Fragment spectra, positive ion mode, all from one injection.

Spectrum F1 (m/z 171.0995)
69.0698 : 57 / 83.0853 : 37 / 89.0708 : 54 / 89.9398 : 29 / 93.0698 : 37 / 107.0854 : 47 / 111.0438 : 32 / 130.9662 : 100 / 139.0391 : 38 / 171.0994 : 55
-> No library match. No confident formula. Fragments with one fitting formula: 111.0438 C6H7O2+, 107.0854 C8H11+, 93.0698 C7H9+, 83.0853 C6H11+. Observed at 1.8 min.

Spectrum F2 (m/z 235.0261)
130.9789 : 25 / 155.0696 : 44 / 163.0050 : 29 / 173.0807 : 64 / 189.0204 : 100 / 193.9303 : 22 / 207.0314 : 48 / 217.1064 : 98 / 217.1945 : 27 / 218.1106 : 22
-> Probably not a sample metabolite as such: iron adduct ion, FeC7H15O5+. This scan alone may not settle the call. Confidence 0.76. Observed at 1.8 min.

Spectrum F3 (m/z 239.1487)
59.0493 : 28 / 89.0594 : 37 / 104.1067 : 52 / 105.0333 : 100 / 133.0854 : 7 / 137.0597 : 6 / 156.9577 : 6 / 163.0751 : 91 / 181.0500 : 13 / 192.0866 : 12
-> [M+H]+ of C10H22O6; a weak lead is pentaethylene glycol, OCCOCCOCCOCCOCCO or something close to it. Much of the strong signal is not assigned to this ion. Observed at 1.9 min.

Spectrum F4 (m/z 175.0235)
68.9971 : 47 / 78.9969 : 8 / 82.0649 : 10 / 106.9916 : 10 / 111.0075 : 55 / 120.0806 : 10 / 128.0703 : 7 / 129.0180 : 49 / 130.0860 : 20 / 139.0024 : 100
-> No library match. No confident formula. Losses from the precursor: 2 H2O to 139.0024, CH2O2 to 129.0180, CH2O2 + H2O to 111.0075. Fragments with one fitting formula: 129.0180 C5H5O4+, 111.0075 C5H3O3+. Observed at 1.9 min.

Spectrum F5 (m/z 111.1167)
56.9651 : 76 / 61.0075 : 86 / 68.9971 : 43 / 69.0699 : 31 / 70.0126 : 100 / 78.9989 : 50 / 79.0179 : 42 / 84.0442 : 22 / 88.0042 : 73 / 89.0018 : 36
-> Tentative composition C8H15+. This scan alone may not settle the call. Much of the strong signal is not assigned to this ion. Observed at 1.9 min.

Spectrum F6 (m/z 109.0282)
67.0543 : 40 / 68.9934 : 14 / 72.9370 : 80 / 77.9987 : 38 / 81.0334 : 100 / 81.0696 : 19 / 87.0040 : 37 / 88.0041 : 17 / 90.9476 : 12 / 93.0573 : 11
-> Composition C6H5O2+; not identified further. Much of the strong signal is not assigned to this ion. Observed at 1.9 min.

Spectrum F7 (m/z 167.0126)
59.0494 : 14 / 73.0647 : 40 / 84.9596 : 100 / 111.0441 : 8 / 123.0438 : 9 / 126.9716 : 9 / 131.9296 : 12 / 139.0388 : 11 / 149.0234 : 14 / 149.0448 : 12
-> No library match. No confident formula. Fragments with one fitting formula: 59.0494 C3H7O+. Observed at 1.9 min.

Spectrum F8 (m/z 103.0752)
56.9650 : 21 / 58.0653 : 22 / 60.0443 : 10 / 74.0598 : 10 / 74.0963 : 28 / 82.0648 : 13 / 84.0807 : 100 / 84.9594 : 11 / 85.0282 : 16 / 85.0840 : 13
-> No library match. No confident formula. Fragments with one fitting formula: 74.0598 C3H8NO+, 60.0443 C2H6NO+, 58.0653 C3H8N+. Observed at 1.9 min.

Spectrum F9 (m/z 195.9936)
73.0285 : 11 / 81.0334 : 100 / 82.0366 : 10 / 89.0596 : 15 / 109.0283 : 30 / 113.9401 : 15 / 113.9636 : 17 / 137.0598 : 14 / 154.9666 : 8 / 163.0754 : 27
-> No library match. No confident formula. Observed at 1.9 min.

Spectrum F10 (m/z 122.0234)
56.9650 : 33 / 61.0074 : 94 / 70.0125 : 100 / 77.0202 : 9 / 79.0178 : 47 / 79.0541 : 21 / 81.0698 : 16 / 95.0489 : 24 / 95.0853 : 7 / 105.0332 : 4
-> Composition C6H4NO2+; not identified further. Observed at 2.0 min.

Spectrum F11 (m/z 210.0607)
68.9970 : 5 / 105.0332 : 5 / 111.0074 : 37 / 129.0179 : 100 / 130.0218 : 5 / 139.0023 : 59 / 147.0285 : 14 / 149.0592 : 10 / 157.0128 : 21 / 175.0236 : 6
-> Likely Citric acid, O=C(O)CC(O)(CC(=O)O)C(=O)O (C6H8O7, [M+NH4]+). Class: Carboxylic acids and derivatives. Confidence 0.82. Observed at 2.0 min.
Ranked candidates for C6H8O7 [M+NH4]+: Citric acid, O=C(O)CC(O)(CC(=O)O)C(=O)O 0.82; not listed 0.18
Assigned peaks: 175.0236: C6H7O6+ loss of H2O + NH3; 157.0128: C6H5O5+ loss of 2 H2O + NH3; 147.0285: C5H7O5+ loss of CH5NO2; 129.0179: C5H5O4+ loss of CH7NO3; 111.0074: C5H3O3+ loss of CH9NO4; 68.9970: C3HO2+ loss of C3H11NO5

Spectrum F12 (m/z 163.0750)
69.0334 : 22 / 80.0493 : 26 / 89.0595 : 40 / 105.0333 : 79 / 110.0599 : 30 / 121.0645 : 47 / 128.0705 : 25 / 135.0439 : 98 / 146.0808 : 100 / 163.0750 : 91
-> Composition C10H11O2+; not identified further. May be an in-source fragment. Observed at 2.0 min.

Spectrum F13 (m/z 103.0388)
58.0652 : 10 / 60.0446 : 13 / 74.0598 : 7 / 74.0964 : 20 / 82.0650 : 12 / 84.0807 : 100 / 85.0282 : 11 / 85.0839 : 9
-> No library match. No confident formula. Losses from the precursor: H2O to 85.0282. Fragments with one fitting formula: 85.0282 C4H5O2+. Observed at 2.0 min.

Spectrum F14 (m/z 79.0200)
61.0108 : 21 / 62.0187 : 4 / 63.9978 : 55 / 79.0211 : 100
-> Composition C2H7OS+; not identified further. Confidence 0.91. Observed at 2.1 min.
Ranked candidates for C2H6OS [M+H]+: Dimethyl sulfoxide, C[S+](C)[O-] 0.15; 2-Mercaptoethanol, OCCS 0.07; methylsulfanyloxymethane, COSC 0.04; C=S(C)O 0.04; 1-sulfanylethanol, CC(O)S 0.04; not listed 0.66
Assigned peaks: 79.0211: C2H7OS+ precursor; 61.0108: C2H5S+ loss of H2O

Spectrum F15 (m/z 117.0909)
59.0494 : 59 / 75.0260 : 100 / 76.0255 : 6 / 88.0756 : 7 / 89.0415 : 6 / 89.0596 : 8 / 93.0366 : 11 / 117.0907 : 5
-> Composition C6H13O2+; not identified further. Much of the strong signal is not assigned to this ion. Observed at 2.1 min.

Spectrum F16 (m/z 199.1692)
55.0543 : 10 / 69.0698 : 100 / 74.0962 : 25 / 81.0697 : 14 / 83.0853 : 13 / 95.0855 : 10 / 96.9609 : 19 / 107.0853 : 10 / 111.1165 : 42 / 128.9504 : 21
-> Likely formula C12H22O2 ([M+H]+, ion C12H23O2+). Confidence 0.87. Observed at 2.1 min.
Assigned peaks: 111.1165: C8H15+ loss of C4H8O2; 107.0853: C8H11+ loss of C4H12O2; 95.0855: C7H11+ loss of C5H12O2; 83.0853: C6H11+ loss of C6H12O2; 81.0697: C6H9+ loss of C6H14O2; 69.0698: C5H9+ loss of C7H14O2; 55.0543: C4H7+ loss of C8H16O2

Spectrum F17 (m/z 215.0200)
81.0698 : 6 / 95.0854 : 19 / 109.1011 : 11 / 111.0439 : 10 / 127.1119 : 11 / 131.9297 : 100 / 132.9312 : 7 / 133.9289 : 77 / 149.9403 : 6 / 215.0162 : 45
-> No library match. No confident formula. Fragments with one fitting formula: 111.0439 C6H7O2+. Observed at 2.1 min.

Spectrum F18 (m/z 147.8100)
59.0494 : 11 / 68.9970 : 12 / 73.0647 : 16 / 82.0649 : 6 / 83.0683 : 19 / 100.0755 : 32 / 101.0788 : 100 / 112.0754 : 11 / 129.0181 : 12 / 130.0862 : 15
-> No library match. No confident formula. Observed at 2.1 min.

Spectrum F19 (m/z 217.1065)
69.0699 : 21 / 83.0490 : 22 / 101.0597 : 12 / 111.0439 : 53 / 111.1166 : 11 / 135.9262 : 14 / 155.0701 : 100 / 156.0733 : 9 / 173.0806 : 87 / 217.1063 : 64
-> Tentatively Lactone G (AA-DEG), O=C1CCCCC(=O)OCCOCCO1 (C10H16O5, [M+H]+). Confidence 0.61. Observed at 2.1 min.
Ranked candidates for C10H16O5 [M+H]+: Lactone G (AA-DEG), O=C1CCCCC(=O)OCCOCCO1 0.61; not listed 0.39
Assigned peaks: 217.1063: C10H17O5+ precursor; 173.0806: C8H13O4+ loss of C2H4O; 155.0701: C8H11O3+ loss of C2H6O2; 111.1166: C8H15+ loss of C2H2O5; 111.0439: C6H7O2+ loss of C4H10O3; 101.0597: C5H9O2+ loss of C5H8O3; 83.0490: C5H7O+ loss of C5H10O4; 69.0699: C5H9+ loss of C5H8O5

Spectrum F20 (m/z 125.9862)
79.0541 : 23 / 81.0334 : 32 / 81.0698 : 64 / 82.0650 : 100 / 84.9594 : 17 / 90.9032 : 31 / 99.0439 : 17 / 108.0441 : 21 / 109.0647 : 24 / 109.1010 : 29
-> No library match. No confident formula. Observed at 2.1 min.

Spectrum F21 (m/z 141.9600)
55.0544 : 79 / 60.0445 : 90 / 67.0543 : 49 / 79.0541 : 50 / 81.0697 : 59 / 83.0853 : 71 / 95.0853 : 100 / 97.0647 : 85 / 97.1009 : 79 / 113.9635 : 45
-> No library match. No confident formula. Observed at 2.1 min.

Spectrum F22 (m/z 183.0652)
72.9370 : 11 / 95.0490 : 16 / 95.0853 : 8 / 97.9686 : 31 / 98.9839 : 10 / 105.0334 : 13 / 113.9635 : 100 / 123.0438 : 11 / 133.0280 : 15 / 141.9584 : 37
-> Likely formula C9H10O4 ([M+H]+, ion C9H11O4+). Much of the strong signal is not assigned to this ion. Observed at 2.1 min.

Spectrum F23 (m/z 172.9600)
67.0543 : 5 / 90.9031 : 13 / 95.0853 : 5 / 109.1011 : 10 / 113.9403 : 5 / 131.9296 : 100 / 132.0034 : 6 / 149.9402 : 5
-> Likely inorganic or metal-containing ion. Confidence 0.80. Observed at 2.2 min.

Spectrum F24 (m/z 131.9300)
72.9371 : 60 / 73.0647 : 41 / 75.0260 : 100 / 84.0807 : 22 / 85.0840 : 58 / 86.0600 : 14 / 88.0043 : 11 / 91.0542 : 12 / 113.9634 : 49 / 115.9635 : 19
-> Likely inorganic or metal-containing ion. This scan alone may not settle the call. Confidence 0.78. Observed at 2.2 min.

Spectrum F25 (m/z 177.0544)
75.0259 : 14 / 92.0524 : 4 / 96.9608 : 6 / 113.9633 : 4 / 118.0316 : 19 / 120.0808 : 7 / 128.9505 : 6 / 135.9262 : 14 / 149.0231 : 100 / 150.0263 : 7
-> Likely Monoethyl phthalate, CCOC(=O)c1ccccc1C(=O)O or a close isomer (C10H10O4, [M+H-H2O]+). Confidence 0.72. Observed at 2.2 min.
Ranked candidates for C10H10O4 [M+H-H2O]+: Monoethyl phthalate, CCOC(=O)c1ccccc1C(=O)O 0.48; not listed 0.52
Assigned peaks: 149.0231: C8H5O3+ loss of C2H4

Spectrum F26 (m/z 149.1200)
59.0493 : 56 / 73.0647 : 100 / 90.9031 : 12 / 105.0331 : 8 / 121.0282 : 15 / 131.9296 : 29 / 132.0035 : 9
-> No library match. No confident formula. Observed at 2.3 min.

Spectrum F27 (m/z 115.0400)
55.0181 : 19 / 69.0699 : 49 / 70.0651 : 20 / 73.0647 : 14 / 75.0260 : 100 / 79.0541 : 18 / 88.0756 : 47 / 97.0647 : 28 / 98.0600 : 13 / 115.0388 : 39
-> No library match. No confident formula. Losses from the precursor: C2H4O2 to 55.0181. Fragments with one fitting formula: 55.0181 C3H3O+. Observed at 2.3 min.

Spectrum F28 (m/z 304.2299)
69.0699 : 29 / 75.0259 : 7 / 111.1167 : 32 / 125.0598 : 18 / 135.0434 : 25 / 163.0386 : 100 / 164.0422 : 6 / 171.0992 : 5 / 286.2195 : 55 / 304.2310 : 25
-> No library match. No confident formula. Losses from the precursor: H2O to 286.2195. Fragments with one fitting formula: 111.1167 C8H15+, 69.0699 C5H9+. Observed at 2.3 min.

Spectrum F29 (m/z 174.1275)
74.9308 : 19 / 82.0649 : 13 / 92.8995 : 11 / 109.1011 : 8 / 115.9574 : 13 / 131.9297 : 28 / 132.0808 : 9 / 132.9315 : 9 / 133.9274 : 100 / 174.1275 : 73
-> Tentative composition C12H16N+. The call may need more than this one scan. Much of the strong signal is not assigned to this ion. Observed at 2.3 min.

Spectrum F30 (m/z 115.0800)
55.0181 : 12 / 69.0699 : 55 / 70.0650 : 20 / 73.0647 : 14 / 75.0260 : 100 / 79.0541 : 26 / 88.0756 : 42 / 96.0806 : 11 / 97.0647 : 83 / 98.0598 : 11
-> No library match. No confident formula. Observed at 2.3 min.

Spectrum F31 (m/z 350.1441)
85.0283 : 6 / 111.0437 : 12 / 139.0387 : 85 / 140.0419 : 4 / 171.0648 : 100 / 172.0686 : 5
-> [M+NH4]+ of C14H20O9; a weak lead is COc1ccc(O)c(OC2OC(CO)C(O)C(O)C2O)c1OC or something close to it. Class: Organooxygen compounds. Confidence 0.51. Observed at 2.3 min.
Ranked candidates for C14H20O9 [M+NH4]+: Koaburaside, COc1cc(OC2OC(CO)C(O)C(O)C2O)cc(OC)c1O 0.23; Leonuriside A, COc1cc(O)cc(OC)c1OC1OC(CO)C(O)C(O)C1O 0.10; COc1ccc(O)c(OC2OC(CO)C(O)C(O)C2O)c1OC 0.05; not listed 0.62
Assigned peaks: 171.0648: C8H11O4+ loss of C6H13NO5; 139.0387: C7H7O3+; 111.0437: C6H7O2+; 85.0283: C4H5O2+

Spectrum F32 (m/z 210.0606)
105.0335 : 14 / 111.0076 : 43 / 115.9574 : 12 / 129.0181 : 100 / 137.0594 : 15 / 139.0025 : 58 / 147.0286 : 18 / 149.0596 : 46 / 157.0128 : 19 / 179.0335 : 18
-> Tentatively Citric acid, O=C(O)CC(O)(CC(=O)O)C(=O)O (C6H8O7, [M+NH4]+). Class: Carboxylic acids and derivatives. Confidence 0.64. Observed at 2.4 min.
Ranked candidates for C6H8O7 [M+NH4]+: Citric acid, O=C(O)CC(O)(CC(=O)O)C(=O)O 0.64; 2-(dioxiran-3-ylmethyl)-2-hydroxybutanedioic acid, O=C(O)CC(O)(CC1OO1)C(=O)O 0.06; 2-[(3R)-3,5,5-trihydroxy-2-oxooxolan-3-yl]acetic acid, O=C(O)CC1(O)CC(O)(O)OC1=O 0.05; 2-(1-hydroperoxyethenyl)-2-hydroxybutanedioic acid, C=C(OO)C(O)(CC(=O)O)C(=O)O 0.05; not listed 0.20
Assigned peaks: 157.0128: C6H5O5+ loss of 2 H2O + NH3; 147.0286: C5H7O5+ loss of CH5NO2; 129.0181: C5H5O4+ loss of CH7NO3; 111.0076: C5H3O3+ loss of CH9NO4

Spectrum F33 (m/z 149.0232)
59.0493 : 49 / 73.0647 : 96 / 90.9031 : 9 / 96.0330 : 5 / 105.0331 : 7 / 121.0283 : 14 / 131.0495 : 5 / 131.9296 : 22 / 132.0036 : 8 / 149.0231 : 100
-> Tentative composition C8H5O3+. May be an in-source fragment. Much of the strong signal is not assigned to this ion. Observed at 2.4 min.

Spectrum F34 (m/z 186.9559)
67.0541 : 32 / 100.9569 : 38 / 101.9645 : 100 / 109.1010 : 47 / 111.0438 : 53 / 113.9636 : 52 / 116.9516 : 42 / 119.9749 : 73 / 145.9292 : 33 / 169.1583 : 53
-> Likely inorganic or metal-containing ion. Confidence 0.80. Observed at 2.4 min.

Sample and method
The study covers: Bacteria, Fungi
Mass spectrometer: Q Exactive Plus
Sample: extract: 50% methanol soak; material: wood shavings extract; method: reverse phase LC-MS/MS, Q Exactive Plus
Project: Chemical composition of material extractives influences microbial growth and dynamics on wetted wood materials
